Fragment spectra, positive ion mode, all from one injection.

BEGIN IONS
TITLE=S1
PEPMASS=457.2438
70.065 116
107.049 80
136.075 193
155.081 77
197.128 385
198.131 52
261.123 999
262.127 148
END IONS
Tentatively Mabetailiamide, CC(C)C1NC(=O)C2CCCN2C(=O)C(Cc2ccc(O)cc2)NC(=O)C2CCCN2C1=O or a related isomer (C24H32N4O5, [M+H]+). Class: Carboxylic acids and derivatives. Elutes at 66 s.
Peak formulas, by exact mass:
  m/z 70.065 C4H8N+
  m/z 107.049 C7H7O+
  m/z 136.075 C8H10NO+
  m/z 155.081 C7H11N2O2+
  m/z 197.128 C10H17N2O2+
  m/z 261.123 C14H17N2O3+ loss of C10H16N2O2
Structure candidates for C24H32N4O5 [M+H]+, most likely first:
  Mabetailiamide, CC(C)C1NC(=O)C2CCCN2C(=O)C(Cc2ccc(O)cc2)NC(=O)C2CCCN2C1=O 0.60
  other 0.40

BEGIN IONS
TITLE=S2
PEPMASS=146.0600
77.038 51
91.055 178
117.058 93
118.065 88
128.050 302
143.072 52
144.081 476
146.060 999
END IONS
Ion formula C9H8NO+; adduct and structure open. Elutes at 68 s.
Peak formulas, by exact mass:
  m/z 77.038 C6H5+ loss of C3H3NO
  m/z 91.055 C7H7+ loss of C2HNO
  m/z 117.058 C8H7N+•
  m/z 118.065 C8H8N+ loss of CO
  m/z 128.050 C9H6N+ loss of H2O
  m/z 146.060 precursor

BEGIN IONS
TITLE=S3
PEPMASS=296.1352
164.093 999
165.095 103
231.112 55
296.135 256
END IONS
Tentatively N6,N6-Dimethyladenosine, CN(C)c1ncnc2c1ncn2C1OC(CO)C(O)C1O or a related isomer (C12H17N5O4, [M+H]+). Elutes at 72 s.
Peak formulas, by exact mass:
  m/z 164.093 C7H10N5+ loss of C5H8O4
  m/z 296.135 precursor
Structure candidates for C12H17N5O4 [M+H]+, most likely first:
  N6,N6-Dimethyladenosine, CN(C)c1ncnc2c1ncn2C1OC(CO)C(O)C1O 0.41
  n6-ethyladenosine, CCNc1ncnc2c1ncn2C1OC(CO)C(O)C1O 0.07
  CNc1nc(C)nc2c1ncn2C1OC(CO)C(O)C1O 0.03
  other 0.49

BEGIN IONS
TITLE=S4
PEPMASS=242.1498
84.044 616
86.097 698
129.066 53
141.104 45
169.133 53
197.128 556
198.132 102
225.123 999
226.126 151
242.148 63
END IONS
Tentatively CC(C)CC1NC(=O)C(CCC(N)=O)NC1=O or a related isomer (C11H19N3O3, [M+H]+). Elutes at 83 s.
Peak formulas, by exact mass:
  m/z 84.044 C4H6NO+ loss of C7H14N2O2
  m/z 86.097 C5H12N+ loss of C6H8N2O3
  m/z 129.066 C5H9N2O2+ loss of C6H11NO
  m/z 169.133 C9H17N2O+ loss of C2H3NO2
  m/z 197.128 C10H17N2O2+ loss of CH3NO
  m/z 225.123 C11H17N2O3+ loss of NH3
  m/z 242.148 precursor
Structure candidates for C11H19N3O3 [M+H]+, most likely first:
  CC(C)CC1NC(=O)C(CCC(N)=O)NC1=O 0.63
  3-(5-butan-2-yl-3,6-dioxopiperazin-2-yl)propanamide, CCC(C)C1NC(=O)C(CCC(N)=O)NC1=O (in silico) 0.03
  other 0.34

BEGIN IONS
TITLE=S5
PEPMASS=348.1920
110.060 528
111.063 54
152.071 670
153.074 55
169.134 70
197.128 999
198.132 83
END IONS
Tentative formulas, best first: C18H26N3O4+ (score 0.69, explains 86%). If right, neutral C18H25N3O4, [M+H]+. Assuming C18H26N3O4+: assigned ions: 197.128 C10H17N2O2+, 169.134 C9H17N2O+, 152.071 C8H10NO2+, 110.060 C6H8NO+. Elutes at 103 s.

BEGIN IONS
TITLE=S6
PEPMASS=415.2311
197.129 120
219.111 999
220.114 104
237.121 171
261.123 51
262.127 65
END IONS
Best ion formula, uncertain: C20H32N4NaO4+. This scan alone may not settle the call. Elutes at 108 s.
Peak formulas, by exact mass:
  m/z 219.111 C10H16N2NaO2+ loss of C10H16N2O2
  m/z 237.121 C10H18N2NaO3+ loss of C10H14N2O
  m/z 261.123 C14H17N2O3+ loss of C6H15N2NaO

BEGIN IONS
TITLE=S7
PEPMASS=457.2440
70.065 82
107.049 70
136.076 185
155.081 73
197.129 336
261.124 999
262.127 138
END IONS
Tentatively Mabetailiamide, CC(C)C1NC(=O)C2CCCN2C(=O)C(Cc2ccc(O)cc2)NC(=O)C2CCCN2C1=O or a related isomer (C24H32N4O5, [M+H]+). Class: Carboxylic acids and derivatives. Elutes at 111 s.
Peak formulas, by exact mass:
  m/z 70.065 C4H8N+
  m/z 107.049 C7H7O+
  m/z 136.076 C8H10NO+
  m/z 155.081 C7H11N2O2+
  m/z 197.129 C10H17N2O2+
  m/z 261.124 C14H17N2O3+ loss of C10H16N2O2
Structure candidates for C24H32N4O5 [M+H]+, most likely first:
  Mabetailiamide, CC(C)C1NC(=O)C2CCCN2C(=O)C(Cc2ccc(O)cc2)NC(=O)C2CCCN2C1=O 0.60
  other 0.40

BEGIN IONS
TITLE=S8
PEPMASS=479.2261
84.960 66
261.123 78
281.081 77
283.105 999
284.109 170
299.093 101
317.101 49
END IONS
Tentatively Mabetailiamide, CC(C)C1NC(=O)C2CCCN2C(=O)C(Cc2ccc(O)cc2)NC(=O)C2CCCN2C1=O or a related isomer (C24H32N4O5, [M+Na]+). This ion alone may not settle the call. Elutes at 113 s.
Peak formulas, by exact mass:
  m/z 261.123 C14H17N2O3+
  m/z 281.081 C17H13O4+ loss of C7H19N4NaO
  m/z 283.105 C14H16N2NaO3+ loss of C10H16N2O2
  m/z 299.093 C17H15O5+ loss of C7H17N4Na
  m/z 317.101 C16H14N4NaO2+ loss of C8H18O3

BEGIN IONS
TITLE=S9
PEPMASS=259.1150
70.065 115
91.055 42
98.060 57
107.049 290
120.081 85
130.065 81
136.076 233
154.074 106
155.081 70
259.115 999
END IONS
Small ions: 136.076 C8H10NO+, 130.065 C9H8N+, 120.081 C8H10N+, 98.060 C5H8NO+, 91.055 C7H7+, 70.065 C4H8N+. Elutes at 147 s.

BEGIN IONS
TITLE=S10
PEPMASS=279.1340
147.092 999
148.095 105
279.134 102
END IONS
Likely alpha-ribazole, Cc1cc2ncn(C3OC(CO)C(O)C3O)c2cc1C (C14H18N2O4, [M+H]+). Class: Nucleoside and nucleotide analogues. Elutes at 182 s.
Peak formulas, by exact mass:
  m/z 147.092 C9H11N2+ loss of C5H8O4
  m/z 279.134 precursor
Structure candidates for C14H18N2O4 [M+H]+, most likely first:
  alpha-ribazole, Cc1cc2ncn(C3OC(CO)C(O)C3O)c2cc1C 0.81
  other 0.19

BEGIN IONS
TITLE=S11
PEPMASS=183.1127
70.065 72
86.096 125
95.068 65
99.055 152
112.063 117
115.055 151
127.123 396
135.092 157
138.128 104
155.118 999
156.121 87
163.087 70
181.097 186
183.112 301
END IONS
C9H15N2O2+; most likely C9H14N2O2 as [M+H]+. No structure assigned. Elutes at 186 s.
Peak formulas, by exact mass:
  m/z 70.065 C4H8N+ loss of C5H7NO2
  m/z 86.096 C5H12N+ loss of C4H3NO2
  m/z 99.055 C4H7N2O+ loss of C5H8O
  m/z 127.123 C7H15N2+ loss of C2O2
  m/z 135.092 C8H11N2+ loss of CH4O2
  m/z 155.118 C8H15N2O+ loss of CO
  m/z 183.112 precursor
Structure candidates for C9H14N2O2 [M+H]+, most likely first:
  Cyclo(dehydroala-Leu), C=C1NC(=O)C(CC(C)C)NC1=O 0.25
  Brevibactin B, CC=C1NC(=O)C(C(C)C)NC1=O 0.04
  other 0.71

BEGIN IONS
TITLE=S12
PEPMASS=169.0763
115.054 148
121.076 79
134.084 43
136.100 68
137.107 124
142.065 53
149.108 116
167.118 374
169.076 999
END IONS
Ion formula C11H9N2+; adduct and structure open. Elutes at 199 s.

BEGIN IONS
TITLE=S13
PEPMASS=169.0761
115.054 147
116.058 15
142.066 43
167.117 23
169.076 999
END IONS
Tentatively Norharman, c1ccc2c(c1)[nH]c1cnccc12 (C11H8N2, [M+H]+). Class: Indoles and derivatives. Elutes at 220 s.
Peak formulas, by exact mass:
  m/z 115.054 C9H7+ loss of C2H2N2
  m/z 142.066 C10H8N+ loss of HCN
  m/z 169.076 precursor
Structure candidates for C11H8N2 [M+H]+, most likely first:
  Norharman, c1ccc2c(c1)[nH]c1cnccc12 0.55
  5-Carboline, c1ccc2c(c1)[nH]c1ccncc12 0.04
  other 0.41

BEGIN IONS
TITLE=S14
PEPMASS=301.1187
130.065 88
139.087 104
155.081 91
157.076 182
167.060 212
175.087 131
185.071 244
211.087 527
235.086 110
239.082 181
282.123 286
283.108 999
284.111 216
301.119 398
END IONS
Tentatively 3,4,5-trihydroxy-1-(9H-pyrido[3,4-b]indol-1-yl)pentan-1-one, O=C(CC(O)C(O)CO)c1nccc2c1[nH]c1ccccc12 (C16H16N2O4, [M+H]+). Elutes at 239 s.
Peak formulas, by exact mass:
  m/z 130.065 C9H8N+ loss of C7H9NO4
  m/z 139.087 C7H11N2O+ loss of C9H6O3
  m/z 155.081 C7H11N2O2+ loss of C9H6O2
  m/z 157.076 C10H9N2+ loss of C6H8O4
  m/z 167.060 C11H7N2+ loss of C5H10O4
  m/z 175.087 C10H11N2O+ loss of C6H6O3
  m/z 185.071 C11H9N2O+ loss of C5H8O3
  m/z 211.087 C13H11N2O+ loss of C3H6O3
  m/z 235.086 C15H11N2O+ loss of CH6O3
  m/z 239.082 C14H11N2O2+ loss of C2H6O2
  m/z 283.108 C16H15N2O3+ loss of H2O
  m/z 301.119 precursor
Structure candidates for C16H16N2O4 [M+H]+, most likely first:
  3,4,5-trihydroxy-1-(9H-pyrido[3,4-b]indol-1-yl)pentan-1-one, O=C(CC(O)C(O)CO)c1nccc2c1[nH]c1ccccc12 0.54
  3,4,5-trihydroxy-2-(9H-pyrido[3,4-b]indol-1-yl)pentanal, O=CC(c1nccc2c1[nH]c1ccccc12)C(O)C(O)CO 0.04
  other 0.42

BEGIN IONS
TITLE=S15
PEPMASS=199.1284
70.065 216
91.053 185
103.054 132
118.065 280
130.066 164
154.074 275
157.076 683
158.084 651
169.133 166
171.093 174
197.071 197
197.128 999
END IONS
Unknown. Elutes at 250 s.

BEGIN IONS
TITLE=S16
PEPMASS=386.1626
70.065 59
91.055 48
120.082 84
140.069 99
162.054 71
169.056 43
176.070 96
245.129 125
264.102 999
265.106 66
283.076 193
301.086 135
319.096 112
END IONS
Small ions: 120.082 C8H10N+, 70.065 C4H8N+. Elutes at 259 s.

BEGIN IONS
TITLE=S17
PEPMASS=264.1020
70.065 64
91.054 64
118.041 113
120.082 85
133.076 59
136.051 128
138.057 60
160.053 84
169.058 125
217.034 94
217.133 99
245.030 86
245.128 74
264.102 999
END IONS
Best ion formula, uncertain: C17H14NO2+. This scan alone may not settle the call. Elutes at 266 s.

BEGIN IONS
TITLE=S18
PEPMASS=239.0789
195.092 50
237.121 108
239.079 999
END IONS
Best ion formula, uncertain: C12H12N2NaO2+. This ion alone may not settle the call. Elutes at 266 s.

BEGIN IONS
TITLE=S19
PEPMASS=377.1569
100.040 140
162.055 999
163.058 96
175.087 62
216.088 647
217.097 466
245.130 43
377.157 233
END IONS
Tentatively COC(=O)NC(CCc1c(C)nc2n(C)c3nc[nH]c3c(=O)n12)C(=O)OC (C16H20N6O5, [M+H]+). This scan alone may not settle the call. Elutes at 268 s.
Peak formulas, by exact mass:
  m/z 100.040 C4H6NO2+
  m/z 162.055 C9H8NO2+
  m/z 175.087 C10H11N2O+
  m/z 216.088 C10H10N5O+ loss of C6H11NO4
  m/z 217.097 C12H13N2O2+ loss of C4H8N4O3
  m/z 377.157 precursor
Structure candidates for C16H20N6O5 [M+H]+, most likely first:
  COC(=O)NC(CCc1c(C)nc2n(C)c3nc[nH]c3c(=O)n12)C(=O)OC 0.55
  other 0.45

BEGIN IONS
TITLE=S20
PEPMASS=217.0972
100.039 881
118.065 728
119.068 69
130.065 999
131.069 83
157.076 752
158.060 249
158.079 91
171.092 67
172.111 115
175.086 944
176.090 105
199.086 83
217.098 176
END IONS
Likely N-Acetyl-beta-oxotryptamine, CC(=O)NCC(=O)c1c[nH]c2ccccc12 (C12H12N2O2, [M+H]+). Class: Indoles and derivatives. Elutes at 276 s.
Peak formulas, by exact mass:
  m/z 100.039 C4H6NO2+ loss of C8H7N
  m/z 118.065 C8H8N+ loss of C4H5NO2
  m/z 130.065 C9H8N+ indolylmethyl (quinolinium)
  m/z 157.076 C10H9N2+ loss of C2H4O2
  m/z 158.060 C10H8NO+ loss of C2H5NO
  m/z 171.092 C11H11N2+ loss of CH2O2
  m/z 175.086 C10H11N2O+ loss of C2H2O
  m/z 199.086 C12H11N2O+ loss of H2O
  m/z 217.098 precursor
Structure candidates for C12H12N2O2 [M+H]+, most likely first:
  N-Acetyl-beta-oxotryptamine, CC(=O)NCC(=O)c1c[nH]c2ccccc12 0.71
  N-[(1S)-1-(1H-indol-3-yl)-2-oxoethyl]acetamide, CC(=O)NC(C=O)c1c[nH]c2ccccc12 0.04
  other 0.25

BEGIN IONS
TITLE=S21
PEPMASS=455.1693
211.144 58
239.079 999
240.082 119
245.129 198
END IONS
Best ion formula, uncertain: C24H24N4NaO4+. Elutes at 276 s.
Peak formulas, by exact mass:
  m/z 239.079 C12H12N2NaO2+

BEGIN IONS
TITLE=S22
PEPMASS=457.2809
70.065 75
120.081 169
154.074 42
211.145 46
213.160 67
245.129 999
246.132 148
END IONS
Best ion formula, uncertain: C25H37N4O4+. This ion alone may not settle the call. Elutes at 284 s.
Peak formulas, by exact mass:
  m/z 70.065 C4H8N+
  m/z 120.081 C8H10N+
  m/z 211.145 C11H19N2O2+
  m/z 213.160 C11H21N2O2+
  m/z 245.129 C14H17N2O2+

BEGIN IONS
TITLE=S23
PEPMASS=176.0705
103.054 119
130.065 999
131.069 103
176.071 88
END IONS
Likely Indole-3-acetic acid, O=C(O)Cc1c[nH]c2ccccc12 (C10H9NO2, [M+H]+). Elutes at 310 s.
Peak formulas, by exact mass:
  m/z 103.054 C8H7+ loss of C2H3NO2
  m/z 130.065 C9H8N+ indolylmethyl (quinolinium)
  m/z 176.071 precursor
Structure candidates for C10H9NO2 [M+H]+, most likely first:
  Indole-3-acetic acid, O=C(O)Cc1c[nH]c2ccccc12 0.71
  other 0.29

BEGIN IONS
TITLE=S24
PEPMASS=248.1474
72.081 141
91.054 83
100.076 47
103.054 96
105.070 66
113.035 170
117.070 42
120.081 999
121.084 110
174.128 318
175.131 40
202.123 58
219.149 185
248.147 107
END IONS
Small ions: 174.128 C12H16N+, 120.081 C8H10N+, 105.070 C8H9+, 103.054 C8H7+, 91.054 C7H7+, 72.081 C4H10N+. Tentative formulas, best first: C15H22NS+ (score 0.37, explains 55%). Elutes at 320 s.

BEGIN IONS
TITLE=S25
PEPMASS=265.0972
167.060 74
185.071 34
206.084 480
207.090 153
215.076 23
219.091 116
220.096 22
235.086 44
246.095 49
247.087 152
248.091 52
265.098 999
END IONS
Likely Perlolyrine, OCc1ccc(-c2nccc3c2[nH]c2ccccc23)o1 (C16H12N2O2, [M+H]+). Elutes at 326 s.
Peak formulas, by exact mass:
  m/z 167.060 C11H7N2+ loss of C5H6O2
  m/z 185.071 C11H9N2O+ loss of C5H4O
  m/z 206.084 C14H10N2+•
  m/z 219.091 C15H11N2+ loss of CH2O2
  m/z 235.086 C15H11N2O+ loss of CH2O
  m/z 247.087 C16H11N2O+ loss of H2O
  m/z 265.098 precursor
Structure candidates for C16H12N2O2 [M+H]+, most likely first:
  Perlolyrine, OCc1ccc(-c2nccc3c2[nH]c2ccccc23)o1 0.74
  other 0.26

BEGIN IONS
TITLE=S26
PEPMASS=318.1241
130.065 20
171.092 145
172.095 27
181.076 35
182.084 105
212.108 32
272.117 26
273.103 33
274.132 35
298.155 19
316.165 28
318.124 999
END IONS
Best ion formula, uncertain: C19H16N3O2+. Elutes at 351 s.
Peak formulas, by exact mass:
  m/z 130.065 C9H8N+ loss of C10H8N2O2
  m/z 171.092 C11H11N2+ loss of C8H5NO2
  m/z 181.076 C12H9N2+ loss of C7H7NO2
  m/z 182.084 C12H10N2+•
  m/z 272.117 C18H14N3+ loss of CH2O2
  m/z 273.103 C18H13N2O+ loss of CH3NO
  m/z 318.124 precursor

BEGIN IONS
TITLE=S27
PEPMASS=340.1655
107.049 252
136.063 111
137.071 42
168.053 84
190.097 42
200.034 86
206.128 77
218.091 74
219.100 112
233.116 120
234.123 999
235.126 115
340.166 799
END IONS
C19H22N3O3+; most likely C19H21N3O3 as [M+H]+. No structure assigned. Elutes at 365 s.
Peak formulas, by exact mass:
  m/z 107.049 C7H7O+
  m/z 136.063 C7H8N2O+•
  m/z 137.071 C7H9N2O+
  m/z 190.097 C10H12N3O+ loss of C9H10O2
  m/z 200.034 C11H6NO3+ loss of C8H16N2
  m/z 206.128 C11H16N3O+ loss of C8H6O2
  m/z 218.091 C11H12N3O2+ loss of C8H10O
  m/z 219.100 C11H13N3O2+•
  m/z 233.116 C14H17O3+ loss of C5H5N3
  m/z 234.123 C12H16N3O2+ loss of C7H6O
  m/z 340.166 precursor

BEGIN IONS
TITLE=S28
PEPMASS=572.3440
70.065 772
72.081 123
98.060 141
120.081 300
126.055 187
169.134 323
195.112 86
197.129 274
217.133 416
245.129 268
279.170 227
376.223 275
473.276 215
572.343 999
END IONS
Tentatively CC(C)CC(NC(=O)C(Cc1ccccc1)NC(=O)C1CCCN1C(=O)C1CCCN1C(=O)C(N)C(C)C)C(=O)O or a related isomer (C30H45N5O6, [M+H]+). Class: Polypeptides. Elutes at 376 s.
Peak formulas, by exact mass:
  m/z 70.065 C4H8N+
  m/z 72.081 C4H10N+
  m/z 98.060 C5H8NO+
  m/z 120.081 C8H10N+
  m/z 126.055 C6H8NO2+
  m/z 169.134 C9H17N2O+
  m/z 195.112 C10H15N2O2+
  m/z 197.129 C10H17N2O2+
  m/z 217.133 C13H17N2O+
  m/z 245.129 C14H17N2O2+
  m/z 279.170 C15H23N2O3+
  m/z 376.223 C20H30N3O4+ loss of C10H16N2O2
  m/z 473.276 C25H37N4O5+ loss of C5H9NO
  m/z 572.343 precursor
Structure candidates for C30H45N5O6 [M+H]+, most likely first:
  CC(C)CC(NC(=O)C(Cc1ccccc1)NC(=O)C1CCCN1C(=O)C1CCCN1C(=O)C(N)C(C)C)C(=O)O 0.62
  other 0.38

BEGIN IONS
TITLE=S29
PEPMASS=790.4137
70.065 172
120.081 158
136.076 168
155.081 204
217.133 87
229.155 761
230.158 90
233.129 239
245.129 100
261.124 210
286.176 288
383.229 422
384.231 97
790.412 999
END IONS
[M+H]+ of C41H55N7O9; probably CCC(C)C(NC(=O)C1CCCN1C(=O)CNC(=O)C1CCCN1C(=O)C(Cc1ccccc1)NC(=O)C1CCCN1C(=O)C(N)Cc1ccc(O)cc1)C(=O)O or a near isomer. Elutes at 383 s.
Peak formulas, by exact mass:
  m/z 70.065 C4H8N+
  m/z 120.081 C8H10N+
  m/z 136.076 C8H10NO+
  m/z 155.081 C7H11N2O2+
  m/z 217.133 C13H17N2O+
  m/z 229.155 C11H21N2O3+
  m/z 233.129 C13H17N2O2+
  m/z 245.129 C14H17N2O2+
  m/z 261.124 C14H17N2O3+
  m/z 790.412 precursor
Structure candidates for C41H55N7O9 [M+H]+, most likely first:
  CCC(C)C(NC(=O)C1CCCN1C(=O)CNC(=O)C1CCCN1C(=O)C(Cc1ccccc1)NC(=O)C1CCCN1C(=O)C(N)Cc1ccc(O)cc1)C(=O)O 0.73
  other 0.27

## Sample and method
Species: Burkholderia
Acquired on: impact
This injection: extract: ethyl acetate; time: 48 h; medium: LB
Project: Burkholderia trimethoprim LB
